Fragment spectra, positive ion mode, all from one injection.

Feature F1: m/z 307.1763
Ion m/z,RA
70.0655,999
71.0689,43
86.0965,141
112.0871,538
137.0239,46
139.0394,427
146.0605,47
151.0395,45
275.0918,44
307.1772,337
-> By mass alone: 112.0871 C5H10N3+, 86.0965 C5H12N+, 70.0655 C4H8N+. Often a marker: 70.0655 (proline immonium); isomers are possible. Candidate ion formulas, none certain: C15H23N4O3+ (score 0.49, explains 80%). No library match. Retention time: 2.1 min.

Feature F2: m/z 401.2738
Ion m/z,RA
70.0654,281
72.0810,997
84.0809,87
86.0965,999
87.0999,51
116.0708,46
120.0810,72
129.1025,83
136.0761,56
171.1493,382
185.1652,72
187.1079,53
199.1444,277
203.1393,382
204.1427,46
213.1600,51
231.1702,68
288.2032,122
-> By mass alone: 171.1493 C9H19N2O+, 136.0761 C8H10NO+, 129.1025 C6H13N2O+, 120.0810 C8H10N+, 86.0965 C5H12N+, 84.0809 C5H10N+, 72.0810 C4H10N+, 70.0654 C4H8N+. Often a marker: 86.0965 (leucine or isoleucine immonium), 70.0654 (proline immonium); isomers are possible. Formula: undetermined. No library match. Retention time: 2.2 min.

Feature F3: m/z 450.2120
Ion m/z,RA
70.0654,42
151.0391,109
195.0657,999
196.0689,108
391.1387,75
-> C23H32NO8+; most likely C23H32NO8 as [M]+. No structure assigned. Confidence 0.85. Retention time: 2.2 min.
Possible structures for C23H32NO8 [M]+ (probability): COc1cc(C(O)C(CO)Oc2ccc(C(=O)OCC[N+](C)(C)C)cc2OC)ccc1O (in silico) 20% | none of these 80%
Peak formulas, by exact mass: 391.1387: C20H23O8+ loss of C3H9N | 195.0657: C10H11O4+ | 151.0391: C8H7O3+ | 70.0654: C4H8N+

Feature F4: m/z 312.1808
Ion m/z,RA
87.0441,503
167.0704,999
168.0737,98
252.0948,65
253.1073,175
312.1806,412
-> C16H26NO5+; most likely C16H26NO5 as [M]+. No structure assigned. Confidence 0.75. Retention time: 2.3 min.
Peak formulas, by exact mass: 312.1806: precursor | 253.1073: C13H17O5+ loss of C3H9N | 167.0704: C9H11O3+ | 87.0441: C4H7O2+

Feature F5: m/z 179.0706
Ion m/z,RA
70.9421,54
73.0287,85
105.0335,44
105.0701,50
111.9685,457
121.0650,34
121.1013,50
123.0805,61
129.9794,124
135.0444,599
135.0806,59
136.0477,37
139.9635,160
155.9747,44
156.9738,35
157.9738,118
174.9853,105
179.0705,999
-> Tentative composition C10H11O3+. Possibly formed in the source. Retention time: 2.3 min.

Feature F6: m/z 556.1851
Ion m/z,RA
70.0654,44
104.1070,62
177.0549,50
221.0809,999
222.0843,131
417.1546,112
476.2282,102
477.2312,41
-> Neutral losses: SO3 to 476.2282. By mass alone: 104.1070 C5H14NO+. Formula: undetermined. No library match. Retention time: 2.4 min.

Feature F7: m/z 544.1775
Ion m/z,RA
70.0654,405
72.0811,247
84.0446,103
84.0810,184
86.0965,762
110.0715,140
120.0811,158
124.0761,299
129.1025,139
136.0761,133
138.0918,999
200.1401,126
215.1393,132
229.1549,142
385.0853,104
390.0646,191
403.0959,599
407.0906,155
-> By mass alone: 138.0918 C8H12NO+, 136.0761 C8H10NO+, 129.1025 C6H13N2O+, 124.0761 C7H10NO+, 120.0811 C8H10N+, 110.0715 C5H8N3+, 86.0965 C5H12N+, 84.0810 C5H10N+, 84.0446 C4H6NO+, 72.0811 C4H10N+, 70.0654 C4H8N+. Often a marker: 120.0811 (phenylalanine immonium), 86.0965 (leucine or isoleucine immonium), 84.0810 (lysine or pipecolate immonium); isomers are possible. Formula: undetermined. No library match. Retention time: 2.6 min.

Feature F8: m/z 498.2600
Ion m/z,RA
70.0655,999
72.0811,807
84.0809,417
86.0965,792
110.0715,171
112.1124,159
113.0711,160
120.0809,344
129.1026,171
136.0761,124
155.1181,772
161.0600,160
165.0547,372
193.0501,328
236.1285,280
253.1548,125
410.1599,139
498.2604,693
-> Tentative composition C27H36N3O6+. Confidence 0.53. Retention time: 2.6 min.
Peak formulas, by exact mass: 498.2604: precursor | 410.1599: C23H24NO6+ loss of C4H12N2 | 253.1548: C13H21N2O3+ | 236.1285: C13H18NO3+ | 193.0501: C10H9O4+ | 165.0547: C9H9O3+ | 161.0600: C10H9O2+ | 155.1181: C8H15N2O+ | 136.0761: C8H10NO+ | 129.1026: C6H13N2O+ | 120.0809: C8H10N+ | 113.0711: C5H9N2O+ | 112.1124: C7H14N+ | 110.0715: C5H8N3+ | 86.0965: C5H12N+ | 84.0809: C5H10N+ | 72.0811: C4H10N+ | 70.0655: C4H8N+

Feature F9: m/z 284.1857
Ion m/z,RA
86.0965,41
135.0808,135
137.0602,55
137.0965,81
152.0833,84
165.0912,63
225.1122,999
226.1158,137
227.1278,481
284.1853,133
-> Tentative composition C15H26NO4+. Confidence 0.89. Retention time: 2.7 min.
Peak formulas, by exact mass: 284.1853: precursor | 227.1278: C12H19O4+ loss of C3H7N | 225.1122: C12H17O4+ loss of C3H9N | 165.0912: C10H13O2+ | 137.0965: C9H13O+ | 137.0602: C8H9O2+ | 135.0808: C9H11O+ | 86.0965: C5H12N+

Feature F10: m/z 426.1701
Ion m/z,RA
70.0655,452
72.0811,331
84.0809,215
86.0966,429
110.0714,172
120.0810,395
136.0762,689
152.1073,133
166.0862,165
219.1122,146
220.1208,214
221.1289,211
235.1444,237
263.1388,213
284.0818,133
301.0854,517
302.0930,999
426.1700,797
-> By mass alone: 152.1073 C9H14NO+, 136.0762 C8H10NO+, 120.0810 C8H10N+, 110.0714 C5H8N3+, 86.0966 C5H12N+, 84.0809 C5H10N+, 72.0811 C4H10N+, 70.0655 C4H8N+. Often a marker: 136.0762 (tyrosine immonium), 120.0810 (phenylalanine immonium), 110.0714 (histidine immonium); isomers are possible. Formula: undetermined. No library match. Retention time: 2.8 min.

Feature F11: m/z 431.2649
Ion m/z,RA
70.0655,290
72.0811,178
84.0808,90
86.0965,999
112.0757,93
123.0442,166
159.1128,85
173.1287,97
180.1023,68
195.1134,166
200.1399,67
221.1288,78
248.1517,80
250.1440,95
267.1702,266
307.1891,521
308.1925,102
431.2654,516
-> Tentative composition C23H35N4O4+. This ion alone may not settle the call. Confidence 0.55. Retention time: 2.8 min.
Peak formulas, by exact mass: 431.2654: precursor | 307.1891: C16H25N3O3+• | 267.1702: C14H23N2O3+ | 250.1440: C14H20NO3+ | 221.1288: C12H17N2O2+ | 200.1399: C9H18N3O2+ | 195.1134: C10H15N2O2+ | 180.1023: C10H14NO2+ | 173.1287: C8H17N2O2+ | 159.1128: C7H15N2O2+ | 123.0442: C7H7O2+ | 112.0757: C6H10NO+ | 86.0965: C5H12N+ | 84.0808: C5H10N+ | 72.0811: C4H10N+ | 70.0655: C4H8N+

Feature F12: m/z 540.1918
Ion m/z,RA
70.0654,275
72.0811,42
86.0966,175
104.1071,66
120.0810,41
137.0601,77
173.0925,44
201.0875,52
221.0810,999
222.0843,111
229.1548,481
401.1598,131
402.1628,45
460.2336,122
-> By mass alone: 137.0601 C8H9O2+, 104.1071 C5H14NO+, 86.0966 C5H12N+, 70.0654 C4H8N+. Often a marker: 86.0966 (leucine or isoleucine immonium), 70.0654 (proline immonium); isomers are possible. Formula: undetermined. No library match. Retention time: 2.8 min.

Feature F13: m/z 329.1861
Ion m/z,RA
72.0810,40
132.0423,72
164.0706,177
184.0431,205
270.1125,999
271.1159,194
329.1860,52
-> C19H25N2O3+; most likely C19H25N2O3 as [M]+. No structure assigned. Confidence 0.83. Retention time: 2.9 min.
Possible structures for C19H25N2O3 [M]+ (probability): C[N+](C)(C)CCOC(=O)c1ccc(NCc2ccccc2O)cc1 (in silico) 21% | none of these 79%
Peak formulas, by exact mass: 329.1860: precursor | 270.1125: C16H16NO3+ loss of C3H9N | 164.0706: C9H10NO2+ | 72.0810: C4H10N+

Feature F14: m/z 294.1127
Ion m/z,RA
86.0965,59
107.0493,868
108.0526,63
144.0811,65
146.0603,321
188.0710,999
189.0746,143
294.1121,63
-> Tentative composition C18H16NO3+. Confidence 0.57. Retention time: 2.9 min.
Peak formulas, by exact mass: 294.1121: precursor | 188.0710: C11H10NO2+ | 146.0603: C9H8NO+ | 144.0811: C10H10N+ | 107.0493: C7H7O+

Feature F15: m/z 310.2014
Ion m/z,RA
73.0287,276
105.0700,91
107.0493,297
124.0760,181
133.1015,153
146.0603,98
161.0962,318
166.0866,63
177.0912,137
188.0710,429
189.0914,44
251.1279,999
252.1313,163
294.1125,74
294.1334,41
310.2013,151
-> C17H28NO4+; most likely C17H28NO4 as [M]+. No structure assigned. Confidence 0.85. Retention time: 3.0 min.
Peak formulas, by exact mass: 310.2013: precursor | 251.1279: C14H19O4+ loss of C3H9N | 177.0912: C11H13O2+ | 166.0866: C9H12NO2+ | 161.0962: C11H13O+ | 146.0603: C9H8NO+ | 133.1015: C10H13+ | 124.0760: C7H10NO+ | 107.0493: C7H7O+ | 105.0700: C8H9+ | 73.0287: C3H5O2+

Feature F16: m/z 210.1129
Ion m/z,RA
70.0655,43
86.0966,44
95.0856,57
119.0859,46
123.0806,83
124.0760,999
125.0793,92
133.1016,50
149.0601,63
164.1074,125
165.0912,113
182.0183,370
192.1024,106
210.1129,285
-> C11H16NO3+; most likely C11H15NO3 as [M+H]+. No structure assigned. Confidence 0.79. Retention time: 3.0 min.
Peak formulas, by exact mass: 210.1129: precursor | 192.1024: C11H14NO2+ loss of H2O | 165.0912: C10H13O2+ loss of CH3NO | 164.1074: C10H14NO+ loss of CH2O2 | 149.0601: C9H9O2+ loss of C2H7NO | 133.1016: C10H13+ loss of CH3NO3 | 124.0760: C7H10NO+ loss of C4H6O2 | 123.0806: C8H11O+ loss of C3H5NO2 | 119.0859: C9H11+ loss of C2H5NO3 | 95.0856: C7H11+ | 86.0966: C5H12N+ | 70.0655: C4H8N+

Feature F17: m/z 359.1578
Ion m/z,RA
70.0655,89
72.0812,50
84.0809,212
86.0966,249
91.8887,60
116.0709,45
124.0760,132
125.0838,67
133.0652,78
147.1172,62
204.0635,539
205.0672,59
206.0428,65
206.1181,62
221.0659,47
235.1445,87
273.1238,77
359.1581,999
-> Tentative composition C17H24N2NaO5+. A better scan would help confirm this. Confidence 0.80. Retention time: 3.0 min.
Peak formulas, by exact mass: 359.1581: precursor | 273.1238: C15H17N2O3+ loss of C2H7NaO2 | 235.1445: C13H19N2O2+ | 206.1181: C12H16NO2+ | 206.0428: C8H9NNaO4+ | 204.0635: C9H11NNaO3+ | 147.1172: C11H15+ | 133.0652: C9H9O+ | 124.0760: C7H10NO+ | 116.0709: C5H10NO2+ | 86.0966: C5H12N+ | 84.0809: C5H10N+ | 72.0812: C4H10N+ | 70.0655: C4H8N+

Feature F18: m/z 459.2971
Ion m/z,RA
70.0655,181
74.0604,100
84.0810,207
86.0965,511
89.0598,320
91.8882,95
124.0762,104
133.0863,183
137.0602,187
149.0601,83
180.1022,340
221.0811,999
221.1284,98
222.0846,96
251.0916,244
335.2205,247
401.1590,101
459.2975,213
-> By mass alone: 137.0602 C8H9O2+, 133.0863 C6H13O3+, 124.0762 C7H10NO+, 89.0598 C4H9O2+, 86.0965 C5H12N+, 84.0810 C5H10N+, 74.0604 C3H8NO+, 70.0655 C4H8N+. Often a marker: 133.0863 (polyethylene glycol unit), 89.0598 (polyethylene glycol unit), 86.0965 (leucine or isoleucine immonium); isomers are possible. Formula: undetermined. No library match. Retention time: 3.1 min.

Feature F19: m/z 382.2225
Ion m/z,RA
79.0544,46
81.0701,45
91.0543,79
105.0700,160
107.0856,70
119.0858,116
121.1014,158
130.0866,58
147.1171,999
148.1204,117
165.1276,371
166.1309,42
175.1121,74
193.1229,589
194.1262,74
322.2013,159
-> C20H32NO6+; most likely C20H31NO6 as [M+H]+. No structure assigned. Confidence 0.89. Retention time: 3.3 min.
Peak formulas, by exact mass: 322.2013: C18H28NO4+ loss of C2H4O2 | 193.1229: C12H17O2+ | 175.1121: C12H15O+ | 165.1276: C11H17O+ | 147.1171: C11H15+ | 130.0866: C6H12NO2+ | 121.1014: C9H13+ | 119.0858: C9H11+ | 107.0856: C8H11+ | 105.0700: C8H9+ | 91.0543: C7H7+ | 81.0701: C6H9+ | 79.0544: C6H7+

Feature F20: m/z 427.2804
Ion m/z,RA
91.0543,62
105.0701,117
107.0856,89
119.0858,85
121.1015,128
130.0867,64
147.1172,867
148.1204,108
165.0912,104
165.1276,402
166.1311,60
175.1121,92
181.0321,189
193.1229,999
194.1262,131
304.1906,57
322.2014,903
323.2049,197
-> C22H39N2O6+; most likely C22H35NO6 as [M+NH4]+. No structure assigned. Confidence 0.82. Retention time: 3.3 min.
Peak formulas, by exact mass: 322.2014: C18H28NO4+ | 193.1229: C12H17O2+ | 175.1121: C12H15O+ | 165.1276: C11H17O+ | 165.0912: C10H13O2+ | 147.1172: C11H15+ | 130.0867: C6H12NO2+ | 121.1015: C9H13+ | 119.0858: C9H11+ | 107.0856: C8H11+ | 105.0701: C8H9+ | 91.0543: C7H7+

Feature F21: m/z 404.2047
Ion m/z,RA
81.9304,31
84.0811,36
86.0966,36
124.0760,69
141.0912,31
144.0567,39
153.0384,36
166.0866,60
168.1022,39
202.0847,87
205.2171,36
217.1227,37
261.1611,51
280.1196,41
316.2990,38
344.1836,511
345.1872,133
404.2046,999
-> Tentative composition C20H31NNaO6+. Confidence 0.74. Retention time: 3.3 min.
Peak formulas, by exact mass: 404.2046: precursor | 344.1836: C18H27NNaO4+ loss of C2H4O2 | 217.1227: C14H17O2+ | 202.0847: C10H13NNaO2+ | 168.1022: C9H14NO2+ | 166.0866: C9H12NO2+ | 141.0912: C8H13O2+ | 124.0760: C7H10NO+ | 86.0966: C5H12N+ | 84.0811: C5H10N+

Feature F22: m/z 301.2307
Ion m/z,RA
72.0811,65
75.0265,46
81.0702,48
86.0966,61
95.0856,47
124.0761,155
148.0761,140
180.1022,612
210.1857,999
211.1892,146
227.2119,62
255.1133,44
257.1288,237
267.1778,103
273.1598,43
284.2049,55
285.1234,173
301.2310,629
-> By mass alone: 86.0966 C5H12N+, 72.0811 C4H10N+. Formula: undetermined. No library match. Retention time: 3.3 min.

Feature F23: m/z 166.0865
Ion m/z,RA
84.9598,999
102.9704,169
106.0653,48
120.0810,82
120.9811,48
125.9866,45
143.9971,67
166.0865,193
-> Ion formula C9H12NO2+; adduct and structure open. Much of the strong signal is not assigned to this ion. Retention time: 3.5 min.

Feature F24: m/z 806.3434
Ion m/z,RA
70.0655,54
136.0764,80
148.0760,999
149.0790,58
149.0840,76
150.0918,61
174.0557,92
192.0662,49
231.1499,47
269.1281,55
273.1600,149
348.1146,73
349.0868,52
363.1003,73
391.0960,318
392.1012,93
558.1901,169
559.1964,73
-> By mass alone: 150.0918 C9H12NO+, 136.0764 C8H10NO+, 70.0655 C4H8N+. Formula: undetermined. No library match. Retention time: 3.5 min.

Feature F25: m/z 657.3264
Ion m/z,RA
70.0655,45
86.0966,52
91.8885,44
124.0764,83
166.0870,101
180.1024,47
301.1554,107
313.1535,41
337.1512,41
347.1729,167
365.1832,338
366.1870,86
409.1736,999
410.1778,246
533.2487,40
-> By mass alone: 166.0870 C9H12NO2+, 86.0966 C5H12N+. Formula: undetermined. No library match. Retention time: 3.5 min.
